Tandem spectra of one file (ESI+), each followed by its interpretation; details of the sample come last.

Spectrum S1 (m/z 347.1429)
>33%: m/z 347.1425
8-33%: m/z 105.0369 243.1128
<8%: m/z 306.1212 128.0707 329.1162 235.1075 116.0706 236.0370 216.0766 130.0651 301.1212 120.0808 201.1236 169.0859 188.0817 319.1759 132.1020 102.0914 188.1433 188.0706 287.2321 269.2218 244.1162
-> Small ions: 128.0707 C6H10NO2+, 116.0706 C5H10NO2+. RT 179 s.

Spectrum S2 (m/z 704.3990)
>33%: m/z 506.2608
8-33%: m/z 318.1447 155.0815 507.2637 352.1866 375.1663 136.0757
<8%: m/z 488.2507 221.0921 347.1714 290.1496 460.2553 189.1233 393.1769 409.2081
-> Small ions: 155.0815 C7H11N2O2+, 136.0757 C8H10NO+. RT 180 s.

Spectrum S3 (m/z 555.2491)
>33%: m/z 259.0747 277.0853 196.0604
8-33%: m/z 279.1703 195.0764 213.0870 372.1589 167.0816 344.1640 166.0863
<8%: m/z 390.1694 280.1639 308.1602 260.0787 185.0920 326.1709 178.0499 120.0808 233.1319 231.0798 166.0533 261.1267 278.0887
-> Small ions: 167.0816 C8H11N2O2+, 166.0863 C9H12NO2+. Formula candidates: C33H35N2O6+, score 0.20. RT 181 s.

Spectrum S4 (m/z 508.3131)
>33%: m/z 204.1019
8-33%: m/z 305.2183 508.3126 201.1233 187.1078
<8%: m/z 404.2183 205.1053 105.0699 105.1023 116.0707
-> No confident match or formula. RT 183 s.

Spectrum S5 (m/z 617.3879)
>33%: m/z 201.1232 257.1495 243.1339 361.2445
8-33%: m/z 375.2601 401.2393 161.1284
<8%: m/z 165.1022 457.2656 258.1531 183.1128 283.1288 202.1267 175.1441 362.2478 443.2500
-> Tentatively CCC(=O)NCCCCCN(O)C(=O)CCC(=O)NCCCCCN(O)C(=O)CCC(=O)NCCCCCN(O)C(C)=O or a related isomer (C28H52N6O9, [M+H]+). Likely class: Fatty Acyls. Confidence 0.52. RT 186 s.
Possible structures for C28H52N6O9 [M+H]+ (probability): CCC(=O)NCCCCCN(O)C(=O)CCC(=O)NCCCCCN(O)C(=O)CCC(=O)NCCCCCN(O)C(C)=O, p=0.30; not listed, p=0.70
Assigned peaks: 161.1284: C7H17N2O2+; 165.1022: C9H13N2O+; 175.1441: C8H19N2O2+; 183.1128: C9H15N2O2+; 201.1232: C9H17N2O3+; 243.1339: C11H19N2O4+; 257.1495: C12H21N2O4+; 283.1288: C13H19N2O5+; 361.2445: C16H33N4O5+; 375.2601: C17H35N4O5+; 401.2393: C18H33N4O6+; 443.2500: C20H35N4O7+; 457.2656: C21H37N4O7+

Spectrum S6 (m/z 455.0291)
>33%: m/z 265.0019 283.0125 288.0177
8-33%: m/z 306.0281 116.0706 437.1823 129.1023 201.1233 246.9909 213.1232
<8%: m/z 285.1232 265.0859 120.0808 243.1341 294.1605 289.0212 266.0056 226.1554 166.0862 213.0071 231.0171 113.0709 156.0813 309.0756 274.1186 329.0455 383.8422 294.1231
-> Small ions: 129.1023 C6H13N2O+, 120.0808 C8H10N+, 116.0706 C5H10NO2+. RT 187 s.

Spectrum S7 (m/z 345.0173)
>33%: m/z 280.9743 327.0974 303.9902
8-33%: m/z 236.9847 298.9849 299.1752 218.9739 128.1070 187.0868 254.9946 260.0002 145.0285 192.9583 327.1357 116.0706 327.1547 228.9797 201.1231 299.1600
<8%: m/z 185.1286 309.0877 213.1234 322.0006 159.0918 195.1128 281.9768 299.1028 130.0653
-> Small ions: 130.0653 C9H8N+, 128.1070 C7H14NO+, 116.0706 C5H10NO2+. RT 187 s.

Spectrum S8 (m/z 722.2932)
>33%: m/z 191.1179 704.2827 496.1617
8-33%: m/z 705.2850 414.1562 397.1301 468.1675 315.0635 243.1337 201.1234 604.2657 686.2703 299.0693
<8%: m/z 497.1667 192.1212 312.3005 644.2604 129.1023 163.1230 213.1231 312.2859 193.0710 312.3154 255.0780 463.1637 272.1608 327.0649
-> Neutral losses: H2O to 704.2827. RT 187 s.

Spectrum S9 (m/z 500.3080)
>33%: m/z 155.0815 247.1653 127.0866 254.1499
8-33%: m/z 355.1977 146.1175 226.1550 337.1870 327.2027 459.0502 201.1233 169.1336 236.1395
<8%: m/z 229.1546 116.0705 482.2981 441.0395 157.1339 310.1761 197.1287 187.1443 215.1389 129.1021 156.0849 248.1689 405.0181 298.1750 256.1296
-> Tentative composition C23H42N5O7+. Confidence 0.85. RT 188 s.
Assigned peaks: 116.0705: C5H10NO2+; 127.0866: C6H11N2O+; 129.1021: C6H13N2O+; 146.1175: C7H16NO2+; 155.0815: C7H11N2O2+; 157.1339: C8H17N2O+; 169.1336: C9H17N2O+; 187.1443: C9H19N2O2+; 197.1287: C10H17N2O2+; 201.1233: C9H17N2O3+; 215.1389: C10H19N2O3+; 226.1550: C11H20N3O2+; 229.1546: C11H21N2O3+; 236.1395: C12H18N3O2+; 247.1653: C11H23N2O4+; 254.1499: C12H20N3O3+; 298.1750: C14H24N3O4+; 310.1761: C15H24N3O4+; 327.2027: C15H27N4O4+; 337.1870: C16H25N4O4+; 355.1977: C16H27N4O5+; 482.2981: C23H40N5O6+ loss of H2O

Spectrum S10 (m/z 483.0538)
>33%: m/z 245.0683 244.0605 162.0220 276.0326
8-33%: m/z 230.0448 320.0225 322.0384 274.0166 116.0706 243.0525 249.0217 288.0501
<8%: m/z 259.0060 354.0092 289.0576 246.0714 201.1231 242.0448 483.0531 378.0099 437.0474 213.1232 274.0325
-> Tentative composition C19H19N2O9S2+. Confidence 0.69. RT 191 s.
Assigned peaks: 116.0706: C5H10NO2+; 162.0220: C5H8NO3S+; 230.0448: C12H8NO4+; 242.0448: C13H8NO4+; 244.0605: C13H10NO4+; 274.0166: C13H8NO4S+; 276.0326: C13H10NO4S+; 320.0225: C14H10NO6S+; 322.0384: C14H12NO6S+; 354.0092: C14H12NO6S2+; 483.0531: precursor

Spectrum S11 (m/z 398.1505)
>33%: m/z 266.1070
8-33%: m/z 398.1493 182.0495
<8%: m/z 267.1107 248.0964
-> Likely 2-Methylthioribosyl-trans-zeatin, CSc1nc(NCC=C(C)CO)c2ncn(C3OC(CO)C(O)C3O)c2n1 (C16H23N5O5S, [M+H]+). Confidence 0.71. RT 195 s.
Possible structures for C16H23N5O5S [M+H]+ (probability): 2-Methylthioribosyl-trans-zeatin, CSc1nc(NCC=C(C)CO)c2ncn(C3OC(CO)C(O)C3O)c2n1, p=0.71; not listed, p=0.29
Assigned peaks: 182.0495: C6H8N5S+; 248.0964: C11H14N5S+; 266.1070: C11H16N5OS+ (piece *n1cnc2c(NCC=C(C)CO)nc(SC)nc21); 398.1493: precursor

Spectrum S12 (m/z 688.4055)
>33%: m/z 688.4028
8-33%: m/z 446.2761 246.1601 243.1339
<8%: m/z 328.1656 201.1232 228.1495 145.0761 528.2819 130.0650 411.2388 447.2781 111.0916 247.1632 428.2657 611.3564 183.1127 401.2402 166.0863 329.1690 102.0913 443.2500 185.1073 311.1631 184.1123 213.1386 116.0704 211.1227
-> Small ions: 145.0761 C9H9N2+, 130.0650 C9H8N+, 111.0916 C6H11N2+, 102.0913 C5H12NO+. Formula candidates: C39H54N5O6+, score 0.09. RT 195 s.

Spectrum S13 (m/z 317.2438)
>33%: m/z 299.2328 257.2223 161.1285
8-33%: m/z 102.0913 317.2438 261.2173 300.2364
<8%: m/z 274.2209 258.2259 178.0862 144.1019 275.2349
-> Neutral losses: H2O to 299.2328, C2H4O2 to 257.2223. Formula candidates: C16H33N2O4+, score 0.87. Top candidate: [M+H]+ of C16H32N2O4. Under C16H33N2O4+: fragments: 299.2328 C16H31N2O3+, 261.2173 C13H29N2O3+, 257.2223 C14H29N2O2+, 161.1285 C7H17N2O2+, 102.0913 C5H12NO+. RT 198 s.

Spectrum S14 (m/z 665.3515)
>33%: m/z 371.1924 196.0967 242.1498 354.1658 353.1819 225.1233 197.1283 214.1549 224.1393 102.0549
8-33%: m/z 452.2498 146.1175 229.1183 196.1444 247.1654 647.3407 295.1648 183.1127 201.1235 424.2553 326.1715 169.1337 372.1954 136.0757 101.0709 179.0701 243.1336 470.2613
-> Tentative composition C31H49N6O10+. This ion alone may not settle the call. Confidence 0.52. RT 198 s.
Assigned peaks: 101.0709: C4H9N2O+; 102.0549: C4H8NO2+; 136.0757: C8H10NO+; 146.1175: C7H16NO2+; 169.1337: C9H17N2O+; 179.0701: C10H11O3+; 183.1127: C9H15N2O2+; 196.0967: C10H14NO3+; 196.1444: C10H18N3O+; 197.1283: C10H17N2O2+; 201.1235: C9H17N2O3+; 214.1549: C10H20N3O2+; 224.1393: C11H18N3O2+; 225.1233: C11H17N2O3+; 229.1183: C10H17N2O4+; 242.1498: C11H20N3O3+; 243.1336: C11H19N2O4+; 247.1654: C11H23N2O4+; 295.1648: C15H23N2O4+; 326.1715: C15H24N3O5+; 354.1658: C16H24N3O6+; 470.2613: C21H36N5O7+; 647.3407: C31H47N6O9+ loss of H2O

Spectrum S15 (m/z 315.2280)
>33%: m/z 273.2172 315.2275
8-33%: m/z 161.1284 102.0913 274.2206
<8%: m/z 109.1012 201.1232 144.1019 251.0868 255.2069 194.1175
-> Tentative composition C16H31N2O4+. This scan alone may not settle the call. Confidence 0.73. RT 199 s.
Possible structures for C16H30N2O4 [M+H]+ (probability): CC(C)CC(=O)NCC1CCC(NC(=O)CC(C)C)C(O)O1, p=0.10; not listed, p=0.90
Assigned peaks: 102.0913: C5H12NO+; 109.1012: C8H13+; 144.1019: C7H14NO2+; 161.1284: C7H17N2O2+; 201.1232: C9H17N2O3+; 273.2172: C14H29N2O3+ loss of C2H2O; 315.2275: precursor

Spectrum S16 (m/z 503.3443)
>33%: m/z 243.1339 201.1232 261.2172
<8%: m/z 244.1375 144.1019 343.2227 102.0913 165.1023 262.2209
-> Small ions: 144.1019 C7H14NO2+, 102.0913 C5H12NO+. RT 199 s.

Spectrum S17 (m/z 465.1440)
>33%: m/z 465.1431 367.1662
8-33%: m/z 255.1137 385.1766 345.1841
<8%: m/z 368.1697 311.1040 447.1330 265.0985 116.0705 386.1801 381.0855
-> Likely formula C16H31N2O8PS ([M+Na]+, ion C16H31N2NaO8PS+). This ion alone may not settle the call. Confidence 0.75. RT 200 s.
Assigned peaks: 116.0705: C5H10NO2+; 367.1662: C16H28N2NaO4S+ loss of H3PO4; 385.1766: C16H30N2NaO5S+ loss of HPO3; 447.1330: C16H29N2NaO7PS+ loss of H2O; 465.1431: precursor

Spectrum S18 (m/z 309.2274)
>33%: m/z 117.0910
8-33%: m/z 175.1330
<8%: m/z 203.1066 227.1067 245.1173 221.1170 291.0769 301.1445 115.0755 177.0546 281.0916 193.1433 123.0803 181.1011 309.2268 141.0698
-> Likely formula C15H32O6 ([M+H]+, ion C15H33O6+). This scan alone may not settle the call. Confidence 0.80. RT 207 s.
Possible structures for C15H32O6 [M+H]+ (probability): PPG (5), CC(O)COC(C)COC(C)COC(C)COC(C)CO, p=0.15; OCCCOCCCOCCCOCCCOCCCO, p=0.07; CC(O)COCC(C)OC(C)COCC(C)OC(C)CO, p=0.06; CC(O)COC(C)COCC(C)OCC(C)OCC(C)O, p=0.03; not listed, p=0.69
Assigned peaks: 115.0755: C6H11O2+; 117.0910: C6H13O2+; 175.1330: C9H19O3+; 309.2268: precursor

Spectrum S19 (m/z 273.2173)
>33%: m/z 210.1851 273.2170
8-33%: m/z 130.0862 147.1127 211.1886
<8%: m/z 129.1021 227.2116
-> Tentatively N(6)-(Octanoyl)lysine, CCCCCCCC(=O)NCCCCC(N)C(=O)O (C14H28N2O3, [M+H]+). Confidence 0.69. RT 211 s.
Possible structures for C14H28N2O3 [M+H]+ (probability): N(6)-(Octanoyl)lysine, CCCCCCCC(=O)NCCCCC(N)C(=O)O, p=0.69; Lys-C8:0, CCCCCCCC(=O)NC(CCCCN)C(=O)O, p=0.11; not listed, p=0.20
Assigned peaks: 129.1021: C6H13N2O+; 130.0862: C6H12NO2+; 147.1127: C6H15N2O2+; 210.1851: C13H24NO+ loss of CH5NO2; 227.2116: C13H27N2O+ loss of CH2O2; 273.2170: precursor

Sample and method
Organism: Streptomyces sp.
MS platform: Q Exactive
Method: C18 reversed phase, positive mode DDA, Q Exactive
Medium: ISP-2 agar
Material: culture extract
Time: 14 days
Extract: methanol
Dataset: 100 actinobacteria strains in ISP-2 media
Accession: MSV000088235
